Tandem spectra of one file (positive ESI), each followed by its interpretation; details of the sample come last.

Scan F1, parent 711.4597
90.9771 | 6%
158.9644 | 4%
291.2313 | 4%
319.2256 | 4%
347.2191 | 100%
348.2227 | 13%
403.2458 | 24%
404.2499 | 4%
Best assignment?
Tentative composition C41H68KO7+. This ion alone may not settle the call. Eluted at 10.4 min.

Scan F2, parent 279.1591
57.0707 | 9% C4H9+
90.9771 | 10%
97.0764 | 4%
110.0717 | 6%
111.0920 | 6%
112.0871 | 6%
149.0234 | 100% C8H5O3+
150.0266 | 8%
238.1098 | 6%
252.1252 | 4%
Annotation?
C16H23O4+; most likely C16H22O4 as [M+H]+. No structure assigned. Class: Benzene and substituted derivatives. Eluted at 10.5 min.
Structure candidates for C16H22O4 [M+H]+, most likely first: Diisobutyl phthalate, CC(C)COC(=O)c1ccccc1C(=O)OCC(C)C 8%; Octyl hydrogen phthalate, CCCCCCCCOC(=O)c1ccccc1C(=O)O 6%; Dibutyl phthalate, CCCCOC(=O)c1ccccc1C(=O)OCCCC 3%; none of these 83%

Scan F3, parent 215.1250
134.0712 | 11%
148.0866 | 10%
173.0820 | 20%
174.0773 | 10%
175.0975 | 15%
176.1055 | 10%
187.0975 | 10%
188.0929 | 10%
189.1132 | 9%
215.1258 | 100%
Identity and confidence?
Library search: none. No confident formula. Fragments with one fitting formula: 134.0712 C7H8N3+. Eluted at 10.5 min.

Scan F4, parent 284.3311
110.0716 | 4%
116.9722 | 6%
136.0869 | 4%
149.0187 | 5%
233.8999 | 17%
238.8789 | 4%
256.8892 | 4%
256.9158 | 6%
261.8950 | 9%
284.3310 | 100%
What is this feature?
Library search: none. No confident formula. Eluted at 10.5 min.

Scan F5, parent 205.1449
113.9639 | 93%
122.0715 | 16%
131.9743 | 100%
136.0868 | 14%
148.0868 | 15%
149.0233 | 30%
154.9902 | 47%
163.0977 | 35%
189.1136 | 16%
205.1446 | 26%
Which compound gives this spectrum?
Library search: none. No confident formula. Losses from the precursor: C3H6 to 163.0977. Fragments with one fitting formula: 148.0868 C8H10N3+, 136.0868 C7H10N3+, 122.0715 C6H8N3+. Eluted at 10.5 min.

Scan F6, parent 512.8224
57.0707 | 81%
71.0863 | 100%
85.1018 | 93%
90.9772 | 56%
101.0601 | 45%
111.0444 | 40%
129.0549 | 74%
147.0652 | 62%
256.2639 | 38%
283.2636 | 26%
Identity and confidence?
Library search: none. No confident formula. Fragments with one fitting formula: 129.0549 C6H9O3+, 111.0444 C6H7O2+, 101.0601 C5H9O2+, 85.1018 C6H13+, 71.0863 C5H11+, 57.0707 C4H9+. Eluted at 10.5 min.

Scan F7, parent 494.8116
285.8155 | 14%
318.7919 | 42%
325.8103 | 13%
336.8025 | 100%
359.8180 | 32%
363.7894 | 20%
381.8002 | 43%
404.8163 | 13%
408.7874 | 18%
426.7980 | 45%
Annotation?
Reads as inorganic or metal-containing ion. Eluted at 10.5 min.

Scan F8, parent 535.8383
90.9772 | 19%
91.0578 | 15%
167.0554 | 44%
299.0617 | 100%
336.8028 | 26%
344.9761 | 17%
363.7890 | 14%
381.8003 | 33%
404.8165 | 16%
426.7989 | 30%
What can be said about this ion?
Reads as inorganic or metal-containing ion. Eluted at 10.5 min.

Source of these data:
Organism or sample type: Mus musculus
Mass spectrometer: Q Exactive Plus
Sample metadata: material: cells; treatment: untreated control; dose: 0; strain: Neuro-2a
Dataset: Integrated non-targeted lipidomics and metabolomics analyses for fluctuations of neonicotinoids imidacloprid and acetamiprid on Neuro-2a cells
